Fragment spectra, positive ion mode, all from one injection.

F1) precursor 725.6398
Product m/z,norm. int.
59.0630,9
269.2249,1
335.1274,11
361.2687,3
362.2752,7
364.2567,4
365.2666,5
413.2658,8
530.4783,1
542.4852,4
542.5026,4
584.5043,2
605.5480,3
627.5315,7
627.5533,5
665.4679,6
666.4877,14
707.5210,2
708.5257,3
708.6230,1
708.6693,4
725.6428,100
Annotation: Ion formula C43H85N2O6+; adduct and structure open. Another ion of the same compound would help confirm this. It comes off at 9.1 min.

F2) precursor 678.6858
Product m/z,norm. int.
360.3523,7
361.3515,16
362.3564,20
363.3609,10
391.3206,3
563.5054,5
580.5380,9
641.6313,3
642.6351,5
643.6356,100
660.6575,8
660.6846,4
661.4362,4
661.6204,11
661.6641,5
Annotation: Likely inorganic or metal-containing ion. This scan alone may not settle the call. Estimated probability 0.76. It comes off at 9.2 min.

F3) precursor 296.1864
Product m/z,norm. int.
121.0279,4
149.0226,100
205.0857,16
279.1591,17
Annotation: Likely Dibutyl phthalate, CCCCOC(=O)c1ccccc1C(=O)OCCCC or a close isomer (C16H22O4, [M+NH4]+). Estimated probability 0.90. It comes off at 9.2 min.
Fragment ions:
  279.1591 C16H23O4+ (NH3 lost)
  149.0226 C8H5O3+
Possible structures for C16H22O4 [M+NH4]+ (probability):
  Dibutyl phthalate, CCCCOC(=O)c1ccccc1C(=O)OCCCC 45%
  Diisobutyl phthalate, CC(C)COC(=O)c1ccccc1C(=O)OCC(C)C 3%
  other 52%

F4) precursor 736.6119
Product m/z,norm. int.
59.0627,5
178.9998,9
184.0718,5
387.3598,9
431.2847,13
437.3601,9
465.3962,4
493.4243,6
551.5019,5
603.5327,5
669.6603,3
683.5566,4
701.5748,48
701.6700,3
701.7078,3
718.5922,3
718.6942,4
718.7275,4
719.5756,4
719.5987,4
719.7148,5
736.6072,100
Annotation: Formula candidates: C44H82NO7+ 0.23. Neutral losses: H2O + NH3 to 701.5748. It comes off at 9.2 min.

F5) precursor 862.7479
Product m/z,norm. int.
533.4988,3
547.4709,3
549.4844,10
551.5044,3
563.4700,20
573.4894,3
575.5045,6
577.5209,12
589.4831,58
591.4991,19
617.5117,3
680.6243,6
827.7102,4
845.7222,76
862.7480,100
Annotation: Ion C53H100NO7+, likely [M+NH4]+ of C53H96O7; structure open. Estimated probability 0.97. It comes off at 9.3 min.
Fragment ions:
  862.7480 C53H100NO7+ precursor
  845.7222 C53H97O7+ (NH3 lost)
  827.7102 C53H95O6+ (H2O + NH3 lost)
  680.6243 C42H82NO5+
  591.4991 C37H67O5+
  589.4831 C37H65O5+
  577.5209 C37H69O4+
  575.5045 C37H67O4+
  573.4894 C37H65O4+
  563.4700 C35H63O5+
  549.4844 C35H65O4+

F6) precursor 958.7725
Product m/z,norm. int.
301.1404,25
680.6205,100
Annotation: Ion formula probably C56H105NNaO9+. Another ion of the same compound would help confirm this. Estimated probability 0.68. It comes off at 9.3 min.
Fragment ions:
  301.1404 C16H22NaO4+

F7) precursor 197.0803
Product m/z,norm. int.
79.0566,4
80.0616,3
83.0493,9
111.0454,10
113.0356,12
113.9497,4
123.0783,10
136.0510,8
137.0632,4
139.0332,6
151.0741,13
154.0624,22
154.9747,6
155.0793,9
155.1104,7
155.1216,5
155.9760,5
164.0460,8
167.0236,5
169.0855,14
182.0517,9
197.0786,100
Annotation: Neutral losses: CO to 169.0855, CH2O2 to 151.0741. It comes off at 9.5 min.

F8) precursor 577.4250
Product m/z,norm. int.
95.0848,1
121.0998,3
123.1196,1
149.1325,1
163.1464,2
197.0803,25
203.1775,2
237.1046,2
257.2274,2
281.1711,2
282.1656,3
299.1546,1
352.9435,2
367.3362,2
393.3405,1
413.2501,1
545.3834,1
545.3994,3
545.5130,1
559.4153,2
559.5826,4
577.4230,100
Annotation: Ion formula probably C38H57O4+. Estimated probability 0.54. It comes off at 9.5 min.
Fragment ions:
  577.4230 C38H57O4+ precursor
  559.4153 C38H55O3+ (H2O lost)
  545.3994 C37H53O3+ (CH4O lost)
  367.3362 C27H43+
  257.2274 C19H29+
  197.0803 C10H13O4+
  149.1325 C11H17+
  95.0848 C7H11+

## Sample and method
Source: Mus musculus
Study design: Macrophages from wild type and RAGE knockout mice were left untreated or exposed to BSA control, palmitate plus oleate, or conditioned media from adipocytes treated with BSA or palmitate plus oleate. The study examines how fatty acids and genotype affect macrophage lipid levels, with 4 replicates per group.
Sample metadata: method: QTOF positive mode; material: macrophages; genotype: RAGE knockout
Project: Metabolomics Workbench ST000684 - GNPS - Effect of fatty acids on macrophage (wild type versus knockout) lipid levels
